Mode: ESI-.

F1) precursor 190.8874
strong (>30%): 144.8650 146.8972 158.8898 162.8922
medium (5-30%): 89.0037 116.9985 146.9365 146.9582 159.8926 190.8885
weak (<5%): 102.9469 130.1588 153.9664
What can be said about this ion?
Likely inorganic or metal-containing ion. The spectrum may be mixed. Observed at 28.0 min. Energy setting: 21.5.

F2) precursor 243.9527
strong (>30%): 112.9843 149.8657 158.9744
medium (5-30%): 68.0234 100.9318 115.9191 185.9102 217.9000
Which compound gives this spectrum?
Likely inorganic or metal-containing ion. The spectrum may be mixed. Observed at 28.0 min. Energy setting: 21.5.

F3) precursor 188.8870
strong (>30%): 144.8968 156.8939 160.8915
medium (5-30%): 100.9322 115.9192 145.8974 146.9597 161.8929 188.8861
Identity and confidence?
Likely inorganic or metal-containing ion. Observed at 28.0 min. Energy setting: 21.5.

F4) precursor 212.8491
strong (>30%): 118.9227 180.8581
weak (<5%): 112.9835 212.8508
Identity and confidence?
Likely inorganic or metal-containing ion. The spectrum may be mixed. Observed at 28.0 min. Energy setting: 21.5.

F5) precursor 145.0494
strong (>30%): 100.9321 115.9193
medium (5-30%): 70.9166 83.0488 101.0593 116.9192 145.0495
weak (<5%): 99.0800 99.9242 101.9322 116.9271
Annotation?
Likely inorganic or metal-containing ion. The spectrum may be mixed. Observed at 28.0 min. Energy setting: 21.5.

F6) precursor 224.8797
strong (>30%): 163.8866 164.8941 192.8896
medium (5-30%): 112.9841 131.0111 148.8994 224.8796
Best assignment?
Likely inorganic or metal-containing ion. Observed at 28.0 min. Energy setting: 21.5.

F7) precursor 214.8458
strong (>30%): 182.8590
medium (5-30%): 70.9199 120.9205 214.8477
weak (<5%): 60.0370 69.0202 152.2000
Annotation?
Likely inorganic or metal-containing ion. The spectrum may be mixed. Observed at 28.0 min. Energy setting: 21.5.

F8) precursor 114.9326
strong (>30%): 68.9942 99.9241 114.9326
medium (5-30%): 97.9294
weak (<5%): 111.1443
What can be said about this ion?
Likely inorganic or metal-containing ion. This scan alone may not settle the call. The spectrum may be mixed. Observed at 28.0 min. Energy setting: 21.5.

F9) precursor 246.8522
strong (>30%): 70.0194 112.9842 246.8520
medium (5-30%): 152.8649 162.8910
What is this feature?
Likely inorganic or metal-containing ion. Observed at 28.0 min. Energy setting: 21.5.

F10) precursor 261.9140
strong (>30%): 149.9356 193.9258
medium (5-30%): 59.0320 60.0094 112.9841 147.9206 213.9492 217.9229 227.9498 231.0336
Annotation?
Likely inorganic or metal-containing ion. Observed at 28.0 min. Energy setting: 21.5.

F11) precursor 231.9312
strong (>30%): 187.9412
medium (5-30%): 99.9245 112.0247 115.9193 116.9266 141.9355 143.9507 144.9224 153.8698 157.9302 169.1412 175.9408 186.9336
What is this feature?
Likely inorganic or metal-containing ion. Observed at 28.0 min. Energy setting: 21.5.

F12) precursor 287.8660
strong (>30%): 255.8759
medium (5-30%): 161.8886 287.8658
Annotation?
Likely inorganic or metal-containing ion. This scan alone may not settle the call. Observed at 28.0 min. Energy setting: 21.5.

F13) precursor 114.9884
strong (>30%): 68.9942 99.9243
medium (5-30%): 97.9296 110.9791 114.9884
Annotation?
Likely inorganic or metal-containing ion. This scan alone may not settle the call. Observed at 28.0 min. Energy setting: 21.5.

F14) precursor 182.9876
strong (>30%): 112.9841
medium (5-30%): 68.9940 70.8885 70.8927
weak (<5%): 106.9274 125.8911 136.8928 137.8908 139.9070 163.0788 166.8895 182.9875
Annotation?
Likely inorganic or metal-containing ion. This scan alone may not settle the call. Observed at 28.0 min. Energy setting: 21.5.

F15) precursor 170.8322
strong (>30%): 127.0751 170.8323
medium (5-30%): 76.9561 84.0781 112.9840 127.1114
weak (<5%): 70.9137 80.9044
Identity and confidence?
Likely inorganic or metal-containing ion. The spectrum may be mixed. Observed at 28.0 min. Energy setting: 21.5.

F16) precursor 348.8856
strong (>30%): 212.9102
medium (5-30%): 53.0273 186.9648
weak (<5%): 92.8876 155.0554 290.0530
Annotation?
Likely inorganic or metal-containing ion. Observed at 28.0 min. Energy setting: 21.5.

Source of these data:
Species: Solanum lycopersicum
Acquired on: Thermo Q Exactive Plus Orbitrap
Preparation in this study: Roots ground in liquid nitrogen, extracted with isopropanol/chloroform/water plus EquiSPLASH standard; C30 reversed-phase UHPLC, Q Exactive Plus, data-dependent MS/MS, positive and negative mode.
This injection: strain: Moneymaker; material: roots; method: C30 reversed phase, negative mode; treatment: control (no waterlogging); extract: isopropanol/chloroform/methanol lipid extraction
Title: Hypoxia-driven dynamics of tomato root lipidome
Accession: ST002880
